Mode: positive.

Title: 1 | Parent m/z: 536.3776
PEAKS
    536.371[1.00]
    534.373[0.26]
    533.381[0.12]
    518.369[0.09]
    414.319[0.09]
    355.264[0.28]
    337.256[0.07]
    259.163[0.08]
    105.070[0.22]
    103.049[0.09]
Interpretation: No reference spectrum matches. No formula scored well. Losses from the precursor: H2O to 518.369. Small ions: 105.070 C8H9+. tR 23.5 min.

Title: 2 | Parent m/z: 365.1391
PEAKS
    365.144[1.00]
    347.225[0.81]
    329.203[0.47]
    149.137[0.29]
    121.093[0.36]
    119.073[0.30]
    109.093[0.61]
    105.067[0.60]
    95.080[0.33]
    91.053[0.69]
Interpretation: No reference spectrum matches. No formula scored well. tR 23.4 min.

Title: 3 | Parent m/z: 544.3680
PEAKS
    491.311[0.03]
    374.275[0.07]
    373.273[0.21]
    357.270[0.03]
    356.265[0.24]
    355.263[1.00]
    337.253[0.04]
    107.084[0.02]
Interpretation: Likely formula C32H46O6 ([M+NH4]+, ion C32H50NO6+). Likely class: Steroids and steroid derivatives. Confidence 0.76. tR 23.7 min.
Peak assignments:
337.253 = C24H33O+
355.263 = C24H35O2+
373.273 = C24H37O3+

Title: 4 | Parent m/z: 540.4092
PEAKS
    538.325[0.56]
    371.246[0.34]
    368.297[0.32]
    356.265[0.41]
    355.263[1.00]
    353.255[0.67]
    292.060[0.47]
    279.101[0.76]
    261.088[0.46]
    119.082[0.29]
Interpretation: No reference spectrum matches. No formula scored well. Small ions: 119.082 C4H11N2O2+. tR 22.3 min.

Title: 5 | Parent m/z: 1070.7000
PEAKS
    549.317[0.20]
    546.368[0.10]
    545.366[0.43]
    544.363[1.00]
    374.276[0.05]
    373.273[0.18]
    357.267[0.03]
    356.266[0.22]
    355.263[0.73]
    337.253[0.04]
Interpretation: Best ion formula, uncertain: C64H96NO12+. Another ion of the same compound would help confirm this. Much of the strong signal is not assigned to this ion. tR 23.8 min.

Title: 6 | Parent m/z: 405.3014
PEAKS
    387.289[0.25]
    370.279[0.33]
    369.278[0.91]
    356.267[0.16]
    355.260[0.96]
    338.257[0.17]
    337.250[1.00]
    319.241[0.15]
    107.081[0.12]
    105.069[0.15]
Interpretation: Best ion formula, uncertain: C25H41O4+. Another ion of the same compound would help confirm this. tR 23.1 min.

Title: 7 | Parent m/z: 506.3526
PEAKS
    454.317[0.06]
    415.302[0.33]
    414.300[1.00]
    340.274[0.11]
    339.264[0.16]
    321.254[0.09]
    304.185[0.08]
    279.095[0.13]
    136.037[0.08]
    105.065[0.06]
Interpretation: Likely formula C29H47NO6 ([M+H]+, ion C29H48NO6+). Confidence 0.77. tR 22.4 min.
Peak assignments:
414.300 = C26H40NO3+
454.317 = C25H44NO6+

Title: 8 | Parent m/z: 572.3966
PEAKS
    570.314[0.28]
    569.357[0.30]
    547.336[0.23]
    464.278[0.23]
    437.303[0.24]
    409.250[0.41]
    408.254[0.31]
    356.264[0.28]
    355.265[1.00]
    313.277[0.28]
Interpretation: Best ion formula, uncertain: C34H54NO6+. tR 22.7 min.

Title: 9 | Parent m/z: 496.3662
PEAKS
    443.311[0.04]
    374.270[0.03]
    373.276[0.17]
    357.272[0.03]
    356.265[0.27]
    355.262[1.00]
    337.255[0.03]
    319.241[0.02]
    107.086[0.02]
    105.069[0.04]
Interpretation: Ion formula C28H50NO6+; adduct and structure open. Much of the strong signal is not assigned to this ion. tR 22.7 min.

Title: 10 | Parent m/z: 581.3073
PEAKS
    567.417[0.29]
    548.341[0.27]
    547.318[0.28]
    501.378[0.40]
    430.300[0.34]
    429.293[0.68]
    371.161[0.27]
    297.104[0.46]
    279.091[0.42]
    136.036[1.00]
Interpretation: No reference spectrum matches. No formula scored well. Losses from the precursor: H2S to 547.318. tR 22.2 min.

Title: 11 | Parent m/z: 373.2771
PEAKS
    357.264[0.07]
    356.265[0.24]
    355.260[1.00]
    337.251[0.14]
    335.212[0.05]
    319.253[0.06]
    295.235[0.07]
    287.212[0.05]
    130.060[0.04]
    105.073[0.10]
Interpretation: Best ion formula, uncertain: C24H37O3+. tR 22.8 min.

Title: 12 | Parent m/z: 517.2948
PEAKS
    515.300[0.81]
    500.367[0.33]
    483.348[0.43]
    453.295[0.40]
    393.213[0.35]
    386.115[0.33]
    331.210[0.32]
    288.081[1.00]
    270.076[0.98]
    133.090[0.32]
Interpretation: Best ion formula, uncertain: C28H46KO6+. Another ion of the same compound would help confirm this. tR 22.8 min.

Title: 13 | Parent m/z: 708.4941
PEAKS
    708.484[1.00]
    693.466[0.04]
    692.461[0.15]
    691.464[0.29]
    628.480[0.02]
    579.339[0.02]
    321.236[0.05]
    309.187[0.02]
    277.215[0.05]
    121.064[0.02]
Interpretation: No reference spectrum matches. No formula scored well. Losses from the precursor: NH3 to 691.464. tR 23.9 min.

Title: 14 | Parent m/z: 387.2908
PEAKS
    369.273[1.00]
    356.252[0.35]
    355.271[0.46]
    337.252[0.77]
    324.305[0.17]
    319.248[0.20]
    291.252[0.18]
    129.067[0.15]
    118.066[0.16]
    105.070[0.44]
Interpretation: Best ion formula, uncertain: C25H39O3+. Much of the strong signal is not assigned to this ion. tR 23.1 min.

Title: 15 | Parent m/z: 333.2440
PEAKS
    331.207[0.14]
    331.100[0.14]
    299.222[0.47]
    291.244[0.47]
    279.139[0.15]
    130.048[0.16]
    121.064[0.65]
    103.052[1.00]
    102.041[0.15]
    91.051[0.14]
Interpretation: Best ion formula, uncertain: C21H33O3+. Much of the strong signal is not assigned to this ion. tR 23.3 min.

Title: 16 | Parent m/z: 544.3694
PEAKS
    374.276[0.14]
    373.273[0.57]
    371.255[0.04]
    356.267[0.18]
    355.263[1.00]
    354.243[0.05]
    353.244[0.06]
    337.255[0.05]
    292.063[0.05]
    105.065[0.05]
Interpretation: Likely formula C32H46O6 ([M+NH4]+, ion C32H50NO6+). Likely class: Steroids and steroid derivatives. Confidence 0.72. tR 22.2 min.
Peak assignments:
337.255 = C24H33O+
354.243 = C23H32NO2+
355.263 = C24H35O2+
373.273 = C24H37O3+

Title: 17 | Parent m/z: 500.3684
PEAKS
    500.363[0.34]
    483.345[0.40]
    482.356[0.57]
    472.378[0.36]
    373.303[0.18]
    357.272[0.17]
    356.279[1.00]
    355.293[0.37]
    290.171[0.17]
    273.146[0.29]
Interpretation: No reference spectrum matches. No formula scored well. Losses from the precursor: H2O to 482.356. tR 22.4 min.

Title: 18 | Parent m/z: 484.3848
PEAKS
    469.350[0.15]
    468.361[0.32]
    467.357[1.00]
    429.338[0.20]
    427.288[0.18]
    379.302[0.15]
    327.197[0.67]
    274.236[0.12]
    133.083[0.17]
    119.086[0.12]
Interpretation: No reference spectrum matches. No formula scored well. Losses from the precursor: NH3 to 467.357. Small ions: 119.086 C9H11+. tR 23.5 min.

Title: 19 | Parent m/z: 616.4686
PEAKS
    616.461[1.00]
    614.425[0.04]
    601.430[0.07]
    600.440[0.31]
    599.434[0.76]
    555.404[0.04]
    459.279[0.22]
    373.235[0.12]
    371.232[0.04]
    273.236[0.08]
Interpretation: Best ion formula, uncertain: C30H66NO11+. This spectrum alone may not be enough to confirm it. Confidence 0.66. tR 23.3 min.
Peak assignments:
459.279 = C20H43O11+
599.434 = C30H63O11+
616.461 = C30H66NO11+ precursor
Candidates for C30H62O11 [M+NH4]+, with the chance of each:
CCCCCCCCCCOCCOCCOCCOCCOCCOCCOCCOCCOCCOCCO (0.31)
not listed (0.69)

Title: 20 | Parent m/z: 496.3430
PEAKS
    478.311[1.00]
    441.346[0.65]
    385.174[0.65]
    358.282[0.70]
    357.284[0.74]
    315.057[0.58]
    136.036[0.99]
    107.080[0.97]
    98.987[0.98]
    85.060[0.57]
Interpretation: Best ion formula, uncertain: C24H51NO7P+. tR 22.4 min.

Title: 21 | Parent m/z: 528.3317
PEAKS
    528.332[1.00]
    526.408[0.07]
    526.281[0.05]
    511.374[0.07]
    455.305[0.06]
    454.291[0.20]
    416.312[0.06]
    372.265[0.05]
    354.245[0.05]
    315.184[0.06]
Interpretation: Best ion formula, uncertain: C29H47NNaO6+. Another ion of the same compound would help confirm this. tR 22.5 min.

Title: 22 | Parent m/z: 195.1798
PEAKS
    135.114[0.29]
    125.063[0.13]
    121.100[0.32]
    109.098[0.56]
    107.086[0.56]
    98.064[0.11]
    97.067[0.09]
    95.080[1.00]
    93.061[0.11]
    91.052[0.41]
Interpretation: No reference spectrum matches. No formula scored well. tR 23.6 min.

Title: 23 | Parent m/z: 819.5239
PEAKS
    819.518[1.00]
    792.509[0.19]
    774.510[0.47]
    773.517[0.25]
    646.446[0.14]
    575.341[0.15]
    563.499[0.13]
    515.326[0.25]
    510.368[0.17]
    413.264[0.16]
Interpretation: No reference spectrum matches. No formula scored well. Losses from the precursor: HCN to 792.509, CH2O2 to 773.517. tR 24.1 min.

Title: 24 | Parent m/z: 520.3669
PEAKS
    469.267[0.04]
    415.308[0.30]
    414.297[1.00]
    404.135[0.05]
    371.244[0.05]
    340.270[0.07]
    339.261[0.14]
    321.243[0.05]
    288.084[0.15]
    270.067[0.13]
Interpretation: Best ion formula, uncertain: C30H50NO6+. Confidence 0.86. tR 23.9 min.
Peak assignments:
321.243 = C20H33O3+
371.244 = C20H35O6+
415.308 = C23H43O6+

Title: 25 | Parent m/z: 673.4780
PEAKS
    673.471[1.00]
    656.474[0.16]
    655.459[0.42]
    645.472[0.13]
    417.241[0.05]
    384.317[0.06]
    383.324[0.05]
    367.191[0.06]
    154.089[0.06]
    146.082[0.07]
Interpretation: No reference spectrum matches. No formula scored well. Small ions: 146.082 C6H12NO3+. tR 23.6 min.

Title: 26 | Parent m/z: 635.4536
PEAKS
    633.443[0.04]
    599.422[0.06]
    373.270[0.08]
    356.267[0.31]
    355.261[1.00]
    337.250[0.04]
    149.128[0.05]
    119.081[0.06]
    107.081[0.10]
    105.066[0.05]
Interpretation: Best ion formula, uncertain: C37H63O8+. Another ion of the same compound would help confirm this. tR 22.6 min.

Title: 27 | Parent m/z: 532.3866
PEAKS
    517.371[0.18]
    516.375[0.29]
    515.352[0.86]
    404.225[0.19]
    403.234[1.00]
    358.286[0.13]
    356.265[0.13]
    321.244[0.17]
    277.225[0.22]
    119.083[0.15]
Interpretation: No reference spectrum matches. No formula scored well. tR 23.9 min.

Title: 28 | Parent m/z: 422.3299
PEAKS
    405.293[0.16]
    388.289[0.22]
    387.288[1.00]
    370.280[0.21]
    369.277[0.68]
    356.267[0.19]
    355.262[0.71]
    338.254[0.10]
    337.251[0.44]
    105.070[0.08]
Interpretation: Best ion formula, uncertain: C25H44NO4+. Another ion of the same compound would help confirm this. Confidence 0.50. tR 23.1 min.
Peak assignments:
105.070 = C8H9+
355.262 = C24H35O2+
369.277 = C25H37O2+
387.288 = C25H39O3+

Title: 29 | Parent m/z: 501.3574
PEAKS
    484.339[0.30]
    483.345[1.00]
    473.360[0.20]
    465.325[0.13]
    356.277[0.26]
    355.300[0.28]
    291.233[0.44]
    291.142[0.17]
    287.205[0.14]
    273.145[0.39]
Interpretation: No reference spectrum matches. No formula scored well. Losses from the precursor: H2O to 483.345, CO to 473.360, C6H10O4 to 355.300. tR 23.6 min.

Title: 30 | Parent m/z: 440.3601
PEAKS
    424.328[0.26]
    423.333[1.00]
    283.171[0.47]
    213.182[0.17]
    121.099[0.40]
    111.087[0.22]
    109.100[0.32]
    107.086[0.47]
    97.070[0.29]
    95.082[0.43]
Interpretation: Best ion formula, uncertain: C22H50NO7+. This spectrum alone may not be enough to confirm it. Much of the strong signal is not assigned to this ion. tR 23.6 min.

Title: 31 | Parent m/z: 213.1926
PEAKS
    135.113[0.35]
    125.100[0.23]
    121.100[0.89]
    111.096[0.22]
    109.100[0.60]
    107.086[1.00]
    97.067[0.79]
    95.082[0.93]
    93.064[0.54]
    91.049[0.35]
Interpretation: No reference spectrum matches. No formula scored well. tR 23.6 min.

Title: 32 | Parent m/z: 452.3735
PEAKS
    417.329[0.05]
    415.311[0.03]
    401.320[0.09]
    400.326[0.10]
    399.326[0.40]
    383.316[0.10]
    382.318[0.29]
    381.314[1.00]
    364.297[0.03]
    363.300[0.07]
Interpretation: Best ion formula, uncertain: C27H50NO4+. Confidence 0.66. tR 22.1 min.
Peak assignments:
381.314 = C27H41O+
383.316 = C23H43O4+
399.326 = C27H43O2+
Candidates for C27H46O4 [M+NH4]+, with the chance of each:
7alpha,12alpha,24-trihydroxy-5beta-cholestan-3-one, CC(C)C(O)CCC(C)C1CCC2C3C(O)CC4CC(=O)CCC4(C)C3CC(O)C12C (0.04)
5alpha-Cholest-25-ene-3alpha,7alpha,12alpha,26-tetrol, CC(=CO)CCCC(C)C1CCC2C3C(O)CC4CC(O)CCC4(C)C3CC(O)C12C (0.04)
3alpha,12alpha,25-Trihydroxy-5beta-cholestan-7-one, CC(CCCC(C)(C)O)C1CCC2C3C(=O)CC4CC(O)CCC4(C)C3CC(O)C12C (0.03)
not listed (0.89)

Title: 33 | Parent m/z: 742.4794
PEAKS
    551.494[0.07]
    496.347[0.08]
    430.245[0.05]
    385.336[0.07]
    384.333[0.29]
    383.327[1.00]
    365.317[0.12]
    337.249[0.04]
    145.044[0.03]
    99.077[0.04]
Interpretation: Likely formula C39H64O12 ([M+NH4]+, ion C39H68NO12+). Much of the strong signal is not assigned to this ion. tR 23.0 min.

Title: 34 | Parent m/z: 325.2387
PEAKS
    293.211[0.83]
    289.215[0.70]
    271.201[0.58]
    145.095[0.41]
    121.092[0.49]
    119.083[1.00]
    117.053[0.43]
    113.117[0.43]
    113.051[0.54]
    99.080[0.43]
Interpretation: Best ion formula, uncertain: C19H33O4+. Much of the strong signal is not assigned to this ion. tR 22.3 min.

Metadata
Organism or sample type: Streptomyces
Mass spectrometer: GCT
Study design: Streptomyces isolates were obtained from marine sponges around an island and profiled by mass spectrometry. The runs are four different isolates without replicates or a designed comparison.
Material: bacterial culture isolated from marine sponge
Setting: marine sponge-associated
Project: Streptomyces from around Sabang island
